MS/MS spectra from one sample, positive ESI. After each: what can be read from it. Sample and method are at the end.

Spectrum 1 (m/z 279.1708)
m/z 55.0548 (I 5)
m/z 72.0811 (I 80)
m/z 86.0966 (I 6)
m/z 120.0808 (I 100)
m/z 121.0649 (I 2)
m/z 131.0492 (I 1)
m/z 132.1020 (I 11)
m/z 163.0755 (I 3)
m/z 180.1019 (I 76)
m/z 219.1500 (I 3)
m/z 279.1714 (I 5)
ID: Tentatively COC(=O)C(Cc1ccccc1)NC(=O)C(N)C(C)C or a related isomer (C15H22N2O3, [M+H]+). Class: Carboxylic acids and derivatives. (p = 0.59). RT = 3.0 min.
Structure candidates for C15H22N2O3 [M+H]+, most likely first: 0.59 COC(=O)C(Cc1ccccc1)NC(=O)C(N)C(C)C | 0.08 methyl 2-(2-aminopentanoylamino)-3-phenylpropanoate, CCCC(N)C(=O)NC(Cc1ccccc1)C(=O)OC | 0.33 other
Annotated peaks: 279.1714: C15H23N2O3+ precursor | 180.1019: C10H14NO2+ loss of C5H9NO | 132.1020: C6H14NO2+ | 120.0808: C8H10N+ | 86.0966: C5H12N+ | 72.0811: C4H10N+ | 55.0548: C4H7+

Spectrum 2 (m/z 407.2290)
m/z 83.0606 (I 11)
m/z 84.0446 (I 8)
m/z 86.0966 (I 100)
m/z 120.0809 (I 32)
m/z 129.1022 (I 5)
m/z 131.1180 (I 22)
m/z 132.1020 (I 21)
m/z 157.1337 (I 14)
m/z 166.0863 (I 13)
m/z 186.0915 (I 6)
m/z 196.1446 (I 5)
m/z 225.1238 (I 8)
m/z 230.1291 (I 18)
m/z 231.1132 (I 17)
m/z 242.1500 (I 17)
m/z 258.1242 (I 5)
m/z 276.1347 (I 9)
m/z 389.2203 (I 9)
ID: Tentatively Leu-Gln-Phe, CC(C)CC(N)C(=O)NC(CCC(N)=O)C(=O)NC(Cc1ccccc1)C(=O)O or a related isomer (C20H30N4O5, [M+H]+). (p = 0.52). RT = 2.9 min.
Structure candidates for C20H30N4O5 [M+H]+, most likely first: 0.38 Leu-Gln-Phe, CC(C)CC(N)C(=O)NC(CCC(N)=O)C(=O)NC(Cc1ccccc1)C(=O)O | 0.04 Ile-Gln-Phe, CCC(C)C(N)C(=O)NC(CCC(N)=O)C(=O)NC(Cc1ccccc1)C(=O)O | 0.58 other
Annotated peaks: 276.1347: C14H18N3O3+ | 258.1242: C14H16N3O2+ | 242.1500: C11H20N3O3+ | 231.1132: C13H15N2O2+ | 230.1291: C13H16N3O+ | 225.1238: C11H17N2O3+ | 196.1446: C10H18N3O+ | 186.0915: C12H12NO+ | 166.0863: C9H12NO2+ | 157.1337: C8H17N2O+ | 132.1020: C6H14NO2+ | 131.1180: C6H15N2O+ | 129.1022: C6H13N2O+ | 120.0809: C8H10N+ | 86.0966: C5H12N+ | 84.0446: C4H6NO+ | 83.0606: C4H7N2+

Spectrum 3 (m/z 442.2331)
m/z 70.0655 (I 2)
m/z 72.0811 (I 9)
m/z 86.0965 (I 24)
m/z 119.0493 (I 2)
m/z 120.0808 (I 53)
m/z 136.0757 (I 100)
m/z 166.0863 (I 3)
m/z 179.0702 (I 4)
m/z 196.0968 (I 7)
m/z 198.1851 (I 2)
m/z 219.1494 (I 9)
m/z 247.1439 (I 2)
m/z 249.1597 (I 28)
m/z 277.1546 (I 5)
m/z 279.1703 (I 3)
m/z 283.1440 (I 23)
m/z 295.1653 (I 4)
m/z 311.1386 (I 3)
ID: Likely formula C24H31N3O5 ([M+H]+, ion C24H32N3O5+). Class: Carboxylic acids and derivatives. (p = 0.98). RT = 3.4 min.
Structure candidates for C24H31N3O5 [M+H]+, most likely first: 0.06 Tyr-Leu-Phe, CC(C)CC(NC(=O)C(N)Cc1ccc(O)cc1)C(=O)NC(Cc1ccccc1)C(=O)O | 0.05 Tyr-Phe-Leu, CC(C)CC(NC(=O)C(Cc1ccccc1)NC(=O)C(N)Cc1ccc(O)cc1)C(=O)O | 0.04 Tyr-Phe-Ile, CCC(C)C(NC(=O)C(Cc1ccccc1)NC(=O)C(N)Cc1ccc(O)cc1)C(=O)O | 0.85 other
Annotated peaks: 295.1653: C15H23N2O4+ | 283.1440: C17H19N2O2+ | 277.1546: C15H21N2O3+ | 249.1597: C14H21N2O2+ | 219.1494: C13H19N2O+ | 196.0968: C10H14NO3+ | 136.0757: C8H10NO+ | 120.0808: C8H10N+ | 86.0965: C5H12N+ | 72.0811: C4H10N+

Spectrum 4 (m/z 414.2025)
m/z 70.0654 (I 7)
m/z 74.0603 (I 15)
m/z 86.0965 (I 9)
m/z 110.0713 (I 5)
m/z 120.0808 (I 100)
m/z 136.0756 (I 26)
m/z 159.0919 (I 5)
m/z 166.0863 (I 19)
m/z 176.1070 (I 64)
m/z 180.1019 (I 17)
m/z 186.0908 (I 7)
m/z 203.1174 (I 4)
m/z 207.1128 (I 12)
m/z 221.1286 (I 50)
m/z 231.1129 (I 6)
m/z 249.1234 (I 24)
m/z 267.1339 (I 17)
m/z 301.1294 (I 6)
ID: [M+H]+ of C22H27N3O5; probably Phe-Thr-Phe, CC(O)C(NC(=O)C(N)Cc1ccccc1)C(=O)NC(Cc1ccccc1)C(=O)O or a near isomer. Class: Polypeptides. (p = 0.72). RT = 3.2 min.
Structure candidates for C22H27N3O5 [M+H]+, most likely first: 0.72 Phe-Thr-Phe, CC(O)C(NC(=O)C(N)Cc1ccccc1)C(=O)NC(Cc1ccccc1)C(=O)O | 0.28 other
Annotated peaks: 267.1339: C13H19N2O4+ | 249.1234: C13H17N2O3+ | 231.1129: C13H15N2O2+ | 221.1286: C12H17N2O2+ | 207.1128: C11H15N2O2+ | 203.1174: C12H15N2O+ | 186.0908: C12H12NO+ | 180.1019: C10H14NO2+ | 176.1070: C11H14NO+ | 166.0863: C9H12NO2+ | 159.0919: C10H11N2+ | 136.0756: C8H10NO+ | 120.0808: C8H10N+ | 110.0713: C5H8N3+ | 86.0965: C5H12N+ | 74.0603: C3H8NO+ | 70.0654: C4H8N+

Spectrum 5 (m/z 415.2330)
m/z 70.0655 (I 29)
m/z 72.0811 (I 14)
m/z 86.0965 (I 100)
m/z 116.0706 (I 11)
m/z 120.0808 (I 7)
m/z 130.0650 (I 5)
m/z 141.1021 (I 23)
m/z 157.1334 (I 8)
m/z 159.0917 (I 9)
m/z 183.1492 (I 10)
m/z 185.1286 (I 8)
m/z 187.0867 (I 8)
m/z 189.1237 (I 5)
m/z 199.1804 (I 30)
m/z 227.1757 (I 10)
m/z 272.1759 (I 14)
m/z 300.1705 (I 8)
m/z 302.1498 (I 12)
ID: Likely formula C22H30N4O4 ([M+H]+, ion C22H31N4O4+). (p = 0.73). RT = 3.2 min.
Annotated peaks: 302.1498: C16H20N3O3+ | 300.1705: C17H22N3O2+ | 272.1759: C16H22N3O+ | 227.1757: C12H23N2O2+ | 199.1804: C11H23N2O+ | 189.1237: C8H17N2O3+ | 187.0867: C11H11N2O+ | 185.1286: C9H17N2O2+ | 183.1492: C10H19N2O+ | 159.0917: C10H11N2+ | 157.1334: C8H17N2O+ | 141.1021: C7H13N2O+ | 130.0650: C9H8N+ | 120.0808: C8H10N+ | 116.0706: C5H10NO2+ | 86.0965: C5H12N+ | 72.0811: C4H10N+ | 70.0655: C4H8N+

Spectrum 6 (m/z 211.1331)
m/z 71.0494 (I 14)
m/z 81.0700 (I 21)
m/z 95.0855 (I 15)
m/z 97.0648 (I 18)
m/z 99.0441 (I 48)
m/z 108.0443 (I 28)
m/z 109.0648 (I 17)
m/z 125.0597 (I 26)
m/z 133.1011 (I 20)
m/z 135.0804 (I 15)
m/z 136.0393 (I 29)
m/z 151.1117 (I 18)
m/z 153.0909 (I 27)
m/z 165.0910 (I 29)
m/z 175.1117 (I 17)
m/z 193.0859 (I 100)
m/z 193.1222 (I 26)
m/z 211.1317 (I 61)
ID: Likely formula C12H18O3 ([M+H]+, ion C12H19O3+). (p = 0.70). RT = 3.3 min.
Annotated peaks: 211.1317: C12H19O3+ precursor | 193.1222: C12H17O2+ loss of H2O | 175.1117: C12H15O+ loss of 2 H2O | 165.0910: C10H13O2+ loss of C2H6O | 153.0909: C9H13O2+ loss of C3H6O | 151.1117: C10H15O+ loss of C2H4O2 | 135.0804: C9H11O+ loss of C3H8O2 | 125.0597: C7H9O2+ loss of C5H10O | 109.0648: C7H9O+ | 99.0441: C5H7O2+ | 97.0648: C6H9O+ | 95.0855: C7H11+ | 81.0700: C6H9+ | 71.0494: C4H7O+

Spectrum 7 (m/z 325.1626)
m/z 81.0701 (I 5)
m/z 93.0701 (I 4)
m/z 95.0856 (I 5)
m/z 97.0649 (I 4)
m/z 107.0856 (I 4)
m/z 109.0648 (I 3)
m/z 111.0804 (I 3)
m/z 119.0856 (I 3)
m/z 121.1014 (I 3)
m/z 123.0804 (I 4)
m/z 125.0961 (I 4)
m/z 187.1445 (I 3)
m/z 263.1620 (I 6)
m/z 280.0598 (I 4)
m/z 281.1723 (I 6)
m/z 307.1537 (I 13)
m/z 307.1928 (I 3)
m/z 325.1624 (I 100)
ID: Neutral losses: CO2 to 281.1723. Low-mass fragments fit 125.0961 C8H13O+, 123.0804 C8H11O+, 119.0856 C9H11+, 111.0804 C7H11O+, 109.0648 C7H9O+, 107.0856 C8H11+, 97.0649 C6H9O+, 95.0856 C7H11+, 93.0701 C7H9+, 81.0701 C6H9+. No formula scored well. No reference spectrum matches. RT = 3.1 min

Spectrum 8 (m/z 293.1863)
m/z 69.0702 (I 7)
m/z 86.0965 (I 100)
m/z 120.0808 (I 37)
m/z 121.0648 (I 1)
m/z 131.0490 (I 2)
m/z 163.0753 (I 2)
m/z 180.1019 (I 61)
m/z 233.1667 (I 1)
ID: [M+H]+ of C16H24N2O3; probably COC(=O)C(Cc1ccccc1)NC(=O)C(N)CC(C)C or a near isomer. Class: Carboxylic acids and derivatives. (p = 0.70). RT = 3.3 min.
Structure candidates for C16H24N2O3 [M+H]+, most likely first: 0.70 COC(=O)C(Cc1ccccc1)NC(=O)C(N)CC(C)C | 0.30 other
Annotated peaks: 180.1019: C10H14NO2+ | 120.0808: C8H10N+ | 86.0965: C5H12N+ | 69.0702: C5H9+

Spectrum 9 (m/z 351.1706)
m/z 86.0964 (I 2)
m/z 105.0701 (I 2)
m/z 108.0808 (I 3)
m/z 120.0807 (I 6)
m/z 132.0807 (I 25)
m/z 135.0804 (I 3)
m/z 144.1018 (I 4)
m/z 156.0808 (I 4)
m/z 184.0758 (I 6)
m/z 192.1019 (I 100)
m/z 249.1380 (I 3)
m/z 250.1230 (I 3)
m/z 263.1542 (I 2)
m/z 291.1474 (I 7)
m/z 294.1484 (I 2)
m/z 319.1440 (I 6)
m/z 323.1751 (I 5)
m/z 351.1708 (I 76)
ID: Likely formula C21H22N2O3 ([M+H]+, ion C21H23N2O3+). (p = 0.80). RT = 3.3 min.
Annotated peaks: 351.1708: C21H23N2O3+ precursor | 323.1751: C20H23N2O2+ loss of CO | 319.1440: C20H19N2O2+ loss of CH4O | 192.1019: C11H14NO2+ | 184.0758: C12H10NO+ | 156.0808: C11H10N+ | 144.1018: C7H14NO2+ | 132.0807: C9H10N+ | 120.0807: C8H10N+

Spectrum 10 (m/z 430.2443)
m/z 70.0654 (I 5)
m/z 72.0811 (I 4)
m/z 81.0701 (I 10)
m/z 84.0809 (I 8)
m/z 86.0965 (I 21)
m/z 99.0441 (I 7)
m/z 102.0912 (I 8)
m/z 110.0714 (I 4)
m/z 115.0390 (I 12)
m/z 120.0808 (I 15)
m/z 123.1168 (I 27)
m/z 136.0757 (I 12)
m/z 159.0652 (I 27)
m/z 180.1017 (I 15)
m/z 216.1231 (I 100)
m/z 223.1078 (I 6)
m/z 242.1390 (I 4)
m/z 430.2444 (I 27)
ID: Best ion formula, uncertain: C21H36NO8+. (p = 0.58). RT = 3.2 min.
Structure candidates for C21H35NO8 [M+H]+, most likely first: 0.14 CC1(C)CC(OC(=O)CCCC(=O)O)CC(C)(C)N1CCOC(=O)CCCC(=O)O (in silico) | 0.86 other
Annotated peaks: 430.2444: C21H36NO8+ precursor | 242.1390: C12H20NO4+ | 216.1231: C10H18NO4+ | 180.1017: C10H14NO2+ | 159.0652: C7H11O4+ | 136.0757: C8H10NO+ | 123.1168: C9H15+ | 120.0808: C8H10N+ | 115.0390: C5H7O3+ | 102.0912: C5H12NO+ | 99.0441: C5H7O2+ | 86.0965: C5H12N+ | 84.0809: C5H10N+ | 81.0701: C6H9+ | 72.0811: C4H10N+ | 70.0654: C4H8N+

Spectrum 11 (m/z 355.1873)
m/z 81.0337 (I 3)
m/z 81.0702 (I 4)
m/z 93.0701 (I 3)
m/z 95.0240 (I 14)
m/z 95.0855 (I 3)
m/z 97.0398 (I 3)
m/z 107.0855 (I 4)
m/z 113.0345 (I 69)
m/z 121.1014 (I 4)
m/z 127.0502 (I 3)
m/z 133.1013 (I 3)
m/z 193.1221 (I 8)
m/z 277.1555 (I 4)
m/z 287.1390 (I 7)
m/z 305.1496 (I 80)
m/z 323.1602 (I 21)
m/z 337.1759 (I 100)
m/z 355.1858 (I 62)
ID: Neutral losses: H2O to 337.1759, CH4O to 323.1602. Formula candidates: C17H27N2O6+ 0.87. The first would be C17H26N2O6 as [M+H]+. Under C17H27N2O6+: main product ions: 337.1759 C17H25N2O5+, 323.1602 C16H23N2O5+, 305.1496 C16H21N2O4+, 287.1390 C16H19N2O3+, 193.1221 C12H17O2+, 113.0345 C4H5N2O2+, 107.0855 C8H11+, 95.0240 C4H3N2O+, 81.0702 C6H9+. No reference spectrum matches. RT = 3.4 min

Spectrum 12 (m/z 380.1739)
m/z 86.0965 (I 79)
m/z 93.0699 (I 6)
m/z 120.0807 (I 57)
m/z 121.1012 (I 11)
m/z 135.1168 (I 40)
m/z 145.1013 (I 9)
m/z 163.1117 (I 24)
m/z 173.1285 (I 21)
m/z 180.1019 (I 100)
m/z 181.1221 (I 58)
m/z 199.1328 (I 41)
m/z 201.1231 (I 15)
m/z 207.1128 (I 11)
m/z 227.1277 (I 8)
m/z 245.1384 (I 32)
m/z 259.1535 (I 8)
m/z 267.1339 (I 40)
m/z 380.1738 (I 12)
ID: Low-mass fragments fit 173.1285 C8H17N2O2+, 163.1117 C11H15O+, 120.0807 C8H10N+, 93.0699 C7H9+, 86.0965 C5H12N+. Often a marker: 120.0807 (phenylalanine immonium), 86.0965 (leucine or isoleucine immonium); isomers are possible. No formula scored well. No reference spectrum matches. RT = 3.3 min

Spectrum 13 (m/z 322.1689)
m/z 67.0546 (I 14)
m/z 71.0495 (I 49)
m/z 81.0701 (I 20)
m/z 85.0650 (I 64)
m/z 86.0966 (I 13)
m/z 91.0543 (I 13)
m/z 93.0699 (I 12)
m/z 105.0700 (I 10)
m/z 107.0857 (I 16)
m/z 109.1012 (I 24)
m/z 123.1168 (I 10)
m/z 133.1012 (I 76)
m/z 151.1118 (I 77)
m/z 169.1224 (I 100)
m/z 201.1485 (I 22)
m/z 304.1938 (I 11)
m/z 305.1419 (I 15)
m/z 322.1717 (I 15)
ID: Best ion formula, uncertain: C14H28NO5S+. (p = 0.80). RT = 3.1 min.
Annotated peaks: 322.1717: C14H28NO5S+ precursor | 305.1419: C14H25O5S+ loss of NH3 | 201.1485: C11H21O3+ | 169.1224: C10H17O2+ | 151.1118: C10H15O+ | 123.1168: C9H15+ | 109.1012: C8H13+ | 107.0857: C8H11+ | 105.0700: C8H9+ | 93.0699: C7H9+ | 91.0543: C7H7+ | 86.0966: C5H12N+ | 85.0650: C5H9O+ | 81.0701: C6H9+ | 71.0495: C4H7O+ | 67.0546: C5H7+

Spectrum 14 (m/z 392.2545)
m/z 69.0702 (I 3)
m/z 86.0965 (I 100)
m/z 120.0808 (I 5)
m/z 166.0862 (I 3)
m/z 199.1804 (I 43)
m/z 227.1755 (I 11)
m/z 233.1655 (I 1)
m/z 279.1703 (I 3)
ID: Tentatively Leu-Leu-Phe, CC(C)CC(N)C(=O)NC(CC(C)C)C(=O)NC(Cc1ccccc1)C(=O)O or a related isomer (C21H33N3O4, [M+H]+). Class: Polypeptides. (p = 0.52). RT = 3.3 min.
Structure candidates for C21H33N3O4 [M+H]+, most likely first: 0.21 Leu-Leu-Phe, CC(C)CC(N)C(=O)NC(CC(C)C)C(=O)NC(Cc1ccccc1)C(=O)O | 0.05 Ile-Leu-Phe, CCC(C)C(N)C(=O)NC(CC(C)C)C(=O)NC(Cc1ccccc1)C(=O)O | 0.05 Leu-Ile-Phe, CCC(C)C(NC(=O)C(N)CC(C)C)C(=O)NC(Cc1ccccc1)C(=O)O | 0.04 Ile-Ile-Phe, CCC(C)C(N)C(=O)NC(C(=O)NC(Cc1ccccc1)C(=O)O)C(C)CC | 0.65 other
Annotated peaks: 227.1755: C12H23N2O2+ | 199.1804: C11H23N2O+ | 120.0808: C8H10N+ | 86.0965: C5H12N+

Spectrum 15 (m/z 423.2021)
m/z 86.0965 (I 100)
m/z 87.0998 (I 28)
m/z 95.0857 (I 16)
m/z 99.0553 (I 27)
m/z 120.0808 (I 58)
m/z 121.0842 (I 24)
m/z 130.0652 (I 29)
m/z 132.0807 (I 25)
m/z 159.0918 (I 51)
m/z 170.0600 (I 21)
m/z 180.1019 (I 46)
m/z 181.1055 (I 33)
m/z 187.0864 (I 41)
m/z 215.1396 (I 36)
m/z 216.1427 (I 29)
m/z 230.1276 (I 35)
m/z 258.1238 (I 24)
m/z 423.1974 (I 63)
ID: Low-mass fragments fit 159.0918 C10H11N2+, 132.0807 C9H10N+, 130.0652 C9H8N+, 120.0808 C8H10N+, 99.0553 C4H7N2O+, 95.0857 C7H11+, 86.0965 C5H12N+. Often a marker: 159.0918 (tryptophan immonium), 130.0652 (indole methylene), 120.0808 (phenylalanine immonium); isomers are possible. No formula scored well. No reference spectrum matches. RT = 3.4 min

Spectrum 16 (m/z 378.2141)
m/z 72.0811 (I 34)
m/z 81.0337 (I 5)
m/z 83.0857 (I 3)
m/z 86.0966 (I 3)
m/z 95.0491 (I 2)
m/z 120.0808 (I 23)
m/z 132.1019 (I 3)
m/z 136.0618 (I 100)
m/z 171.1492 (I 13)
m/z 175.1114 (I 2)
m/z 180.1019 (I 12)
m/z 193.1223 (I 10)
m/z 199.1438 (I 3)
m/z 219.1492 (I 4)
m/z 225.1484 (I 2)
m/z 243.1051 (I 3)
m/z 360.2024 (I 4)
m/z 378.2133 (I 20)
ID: Formula candidates: C18H28N5O4+ 0.89. The first would be C18H27N5O4 as [M+H]+. Under C18H28N5O4+: fragment formulas: 193.1223 C12H17O2+, 180.1019 C10H14NO2+, 171.1492 C9H19N2O+, 136.0618 C5H6N5+, 120.0808 C8H10N+, 81.0337 C5H5O+, 72.0811 C4H10N+. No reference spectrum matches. RT = 3.4 min

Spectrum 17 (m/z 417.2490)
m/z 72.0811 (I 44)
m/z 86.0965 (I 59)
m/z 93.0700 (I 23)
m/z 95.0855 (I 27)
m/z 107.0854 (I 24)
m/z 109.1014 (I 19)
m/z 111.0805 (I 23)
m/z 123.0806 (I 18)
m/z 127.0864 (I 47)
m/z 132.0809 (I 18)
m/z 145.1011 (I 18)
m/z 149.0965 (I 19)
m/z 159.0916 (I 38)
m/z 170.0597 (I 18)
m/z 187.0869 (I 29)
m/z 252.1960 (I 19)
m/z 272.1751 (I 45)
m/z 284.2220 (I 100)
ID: Likely formula C22H32N4O4 ([M+H]+, ion C22H33N4O4+). A better scan would help confirm this. (p = 0.79). RT = 3.4 min.
Structure candidates for C22H32N4O4 [M+H]+, most likely first: 0.10 CC(C)CC(NC(=O)C(N)C(C)C)C(=O)NC(Cc1c[nH]c2ccccc12)C(=O)O | 0.03 CCC(C)C(NC(=O)C(N)C(C)C)C(=O)NC(Cc1c[nH]c2ccccc12)C(=O)O | 0.87 other
Annotated peaks: 284.2220: C16H30NO3+ | 272.1751: C16H22N3O+ | 252.1960: C15H26NO2+ | 187.0869: C11H11N2O+ | 170.0597: C11H8NO+ | 159.0916: C10H11N2+ | 149.0965: C10H13O+ | 132.0809: C9H10N+ | 127.0864: C6H11N2O+ | 123.0806: C8H11O+ | 111.0805: C7H11O+ | 109.1014: C8H13+ | 107.0854: C8H11+ | 95.0855: C7H11+ | 93.0700: C7H9+ | 86.0965: C5H12N+ | 72.0811: C4H10N+

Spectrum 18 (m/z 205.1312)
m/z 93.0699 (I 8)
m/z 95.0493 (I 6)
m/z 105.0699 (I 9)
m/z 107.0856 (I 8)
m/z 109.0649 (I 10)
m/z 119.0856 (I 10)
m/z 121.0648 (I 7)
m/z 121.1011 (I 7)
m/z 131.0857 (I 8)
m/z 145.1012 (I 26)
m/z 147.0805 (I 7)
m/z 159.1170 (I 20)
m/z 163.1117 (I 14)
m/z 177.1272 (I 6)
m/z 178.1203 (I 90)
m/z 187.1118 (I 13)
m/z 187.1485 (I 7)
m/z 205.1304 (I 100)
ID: Best ion formula, uncertain: C10H18N2NaO+. A better scan would help confirm this. (p = 0.81). RT = 3.4 min.
Annotated peaks: 205.1304: C10H18N2NaO+ precursor | 178.1203: C9H17NNaO+ loss of HCN | 121.0648: C8H9O+ loss of C2H9N2Na | 119.0856: C9H11+ loss of CH7N2NaO | 109.0649: C7H9O+ loss of C3H9N2Na | 107.0856: C8H11+ loss of C2H7N2NaO | 105.0699: C8H9+ | 95.0493: C6H7O+ | 93.0699: C7H9+

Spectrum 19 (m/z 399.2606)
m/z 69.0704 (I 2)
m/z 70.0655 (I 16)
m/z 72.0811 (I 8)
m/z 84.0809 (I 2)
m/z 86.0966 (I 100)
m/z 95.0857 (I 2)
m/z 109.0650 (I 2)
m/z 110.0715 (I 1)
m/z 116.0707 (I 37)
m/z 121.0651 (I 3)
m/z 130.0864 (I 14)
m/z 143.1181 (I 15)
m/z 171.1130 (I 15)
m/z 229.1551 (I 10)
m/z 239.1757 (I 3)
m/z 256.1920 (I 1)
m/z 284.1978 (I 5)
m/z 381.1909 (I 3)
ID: Tentatively Ile-Gly-Leu-Pro, CCC(C)C(N)C(=O)NCC(=O)NC(CC(C)C)C(=O)N1CCCC1C(=O)O or a related isomer (C19H34N4O5, [M+H]+). (p = 0.52). RT = 3.0 min.
Annotated peaks: 284.1978: C14H26N3O3+ | 229.1551: C11H21N2O3+ | 171.1130: C8H15N2O2+ | 143.1181: C7H15N2O+ | 130.0864: C6H12NO2+ | 116.0707: C5H10NO2+ | 86.0966: C5H12N+ | 72.0811: C4H10N+ | 70.0655: C4H8N+

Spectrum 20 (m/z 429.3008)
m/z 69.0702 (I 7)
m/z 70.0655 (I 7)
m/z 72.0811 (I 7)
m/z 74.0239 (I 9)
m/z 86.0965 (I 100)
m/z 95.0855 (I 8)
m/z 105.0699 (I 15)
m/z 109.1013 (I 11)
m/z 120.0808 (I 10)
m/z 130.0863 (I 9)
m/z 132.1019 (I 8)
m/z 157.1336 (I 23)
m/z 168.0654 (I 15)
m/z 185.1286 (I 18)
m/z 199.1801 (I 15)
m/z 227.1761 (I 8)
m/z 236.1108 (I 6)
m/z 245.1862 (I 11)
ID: Low-mass fragments fit 168.0654 C8H10NO3+, 157.1336 C8H17N2O+, 132.1019 C6H14NO2+, 130.0863 C6H12NO2+, 120.0808 C8H10N+, 109.1013 C8H13+, 105.0699 C8H9+, 95.0855 C7H11+, 86.0965 C5H12N+, 74.0239 C2H4NO2+, 72.0811 C4H10N+, 70.0655 C4H8N+, 69.0702 C5H9+. Often a marker: 86.0965 (leucine or isoleucine immonium); isomers are possible. No formula scored well. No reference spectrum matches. RT = 3.2 min

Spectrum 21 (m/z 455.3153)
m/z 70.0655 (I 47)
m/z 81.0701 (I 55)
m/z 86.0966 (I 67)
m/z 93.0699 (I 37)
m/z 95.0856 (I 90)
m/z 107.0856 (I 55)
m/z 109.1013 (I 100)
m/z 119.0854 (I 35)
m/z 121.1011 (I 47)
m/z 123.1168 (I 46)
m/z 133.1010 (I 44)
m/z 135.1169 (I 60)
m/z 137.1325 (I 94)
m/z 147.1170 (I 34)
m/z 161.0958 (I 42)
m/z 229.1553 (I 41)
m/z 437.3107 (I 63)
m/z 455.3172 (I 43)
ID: Low-mass fragments fit 161.0958 C11H13O+, 137.1325 C10H17+, 123.1168 C9H15+, 119.0854 C9H11+, 109.1013 C8H13+, 107.0856 C8H11+, 95.0856 C7H11+, 93.0699 C7H9+, 86.0966 C5H12N+, 81.0701 C6H9+, 70.0655 C4H8N+. Often a marker: 86.0966 (leucine or isoleucine immonium), 70.0655 (proline immonium); isomers are possible. No formula scored well. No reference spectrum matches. RT = 3.2 min

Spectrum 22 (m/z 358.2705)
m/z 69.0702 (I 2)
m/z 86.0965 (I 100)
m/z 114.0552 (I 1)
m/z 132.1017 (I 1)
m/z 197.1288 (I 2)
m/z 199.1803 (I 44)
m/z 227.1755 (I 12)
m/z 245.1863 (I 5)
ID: Likely formula C18H35N3O4 ([M+H]+, ion C18H36N3O4+). (p = 0.99). RT = 3.1 min.
Structure candidates for C18H35N3O4 [M+H]+, most likely first: 0.15 Leu-leu-leu, CC(C)CC(N)C(=O)NC(CC(C)C)C(=O)NC(CC(C)C)C(=O)O | 0.04 Ile-Ile-Ile, CCC(C)C(N)C(=O)NC(C(=O)NC(C(=O)O)C(C)CC)C(C)CC | 0.81 other
Annotated peaks: 245.1863: C12H25N2O3+ | 227.1755: C12H23N2O2+ | 199.1803: C11H23N2O+ | 86.0965: C5H12N+

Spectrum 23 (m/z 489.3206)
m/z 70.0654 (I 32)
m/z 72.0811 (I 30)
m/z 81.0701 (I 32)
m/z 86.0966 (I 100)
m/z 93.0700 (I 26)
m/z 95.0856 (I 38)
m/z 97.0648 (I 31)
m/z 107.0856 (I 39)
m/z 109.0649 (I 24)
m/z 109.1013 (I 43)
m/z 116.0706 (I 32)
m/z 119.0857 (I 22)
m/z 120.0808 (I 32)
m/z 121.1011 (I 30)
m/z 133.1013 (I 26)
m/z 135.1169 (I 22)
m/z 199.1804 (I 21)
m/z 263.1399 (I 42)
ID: Low-mass fragments fit 120.0808 C8H10N+, 119.0857 C9H11+, 116.0706 C5H10NO2+, 109.1013 C8H13+, 109.0649 C7H9O+, 107.0856 C8H11+, 97.0648 C6H9O+, 95.0856 C7H11+, 93.0700 C7H9+, 86.0966 C5H12N+, 81.0701 C6H9+, 72.0811 C4H10N+, 70.0654 C4H8N+. Often a marker: 120.0808 (phenylalanine immonium), 86.0966 (leucine or isoleucine immonium), 70.0654 (proline immonium); isomers are possible. No formula scored well. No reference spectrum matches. RT = 3.5 min

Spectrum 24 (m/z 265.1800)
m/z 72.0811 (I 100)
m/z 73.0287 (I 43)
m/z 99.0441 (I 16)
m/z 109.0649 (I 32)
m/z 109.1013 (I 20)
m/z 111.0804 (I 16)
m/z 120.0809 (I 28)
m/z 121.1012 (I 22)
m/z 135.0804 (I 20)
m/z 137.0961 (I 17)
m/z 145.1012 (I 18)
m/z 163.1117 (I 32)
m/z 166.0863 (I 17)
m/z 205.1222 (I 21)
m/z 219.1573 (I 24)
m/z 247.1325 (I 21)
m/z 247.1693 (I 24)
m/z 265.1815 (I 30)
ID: Neutral losses: H2O to 247.1693. Low-mass fragments fit 163.1117 C11H15O+, 137.0961 C9H13O+, 135.0804 C9H11O+, 111.0804 C7H11O+, 109.1013 C8H13+, 109.0649 C7H9O+, 99.0441 C5H7O2+, 73.0287 C3H5O2+, 72.0811 C4H10N+. No formula scored well. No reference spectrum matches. RT = 3.1 min

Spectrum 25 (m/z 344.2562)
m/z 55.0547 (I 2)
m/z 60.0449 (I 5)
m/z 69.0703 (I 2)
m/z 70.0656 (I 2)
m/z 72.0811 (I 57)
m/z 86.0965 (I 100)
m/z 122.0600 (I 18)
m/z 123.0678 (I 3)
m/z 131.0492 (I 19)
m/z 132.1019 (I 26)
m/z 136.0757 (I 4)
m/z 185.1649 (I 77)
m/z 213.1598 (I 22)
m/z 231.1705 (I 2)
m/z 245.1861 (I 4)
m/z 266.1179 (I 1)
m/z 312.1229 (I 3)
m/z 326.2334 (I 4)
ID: Tentatively Val-Leu-Ile, CCC(C)C(NC(=O)C(CC(C)C)NC(=O)C(N)C(C)C)C(=O)O or a related isomer (C17H33N3O4, [M+H]+). Class: Polypeptides. (p = 0.51). RT = 3.1 min.
Structure candidates for C17H33N3O4 [M+H]+, most likely first: 0.06 Val-Ile-Ile, CCC(C)C(NC(=O)C(NC(=O)C(N)C(C)C)C(C)CC)C(=O)O | 0.04 Val-Ile-Leu, CCC(C)C(NC(=O)C(N)C(C)C)C(=O)NC(CC(C)C)C(=O)O | 0.03 Val-Leu-Ile, CCC(C)C(NC(=O)C(CC(C)C)NC(=O)C(N)C(C)C)C(=O)O | 0.87 other
Annotated peaks: 245.1861: C12H25N2O3+ loss of C5H9NO | 213.1598: C11H21N2O2+ | 185.1649: C10H21N2O+ | 132.1019: C6H14NO2+ | 131.0492: C9H7O+ | 122.0600: C7H8NO+ | 86.0965: C5H12N+ | 72.0811: C4H10N+ | 60.0449: C2H6NO+

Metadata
Source given for the study: environmental samples
Mass spectrometer: Q Exactive
Study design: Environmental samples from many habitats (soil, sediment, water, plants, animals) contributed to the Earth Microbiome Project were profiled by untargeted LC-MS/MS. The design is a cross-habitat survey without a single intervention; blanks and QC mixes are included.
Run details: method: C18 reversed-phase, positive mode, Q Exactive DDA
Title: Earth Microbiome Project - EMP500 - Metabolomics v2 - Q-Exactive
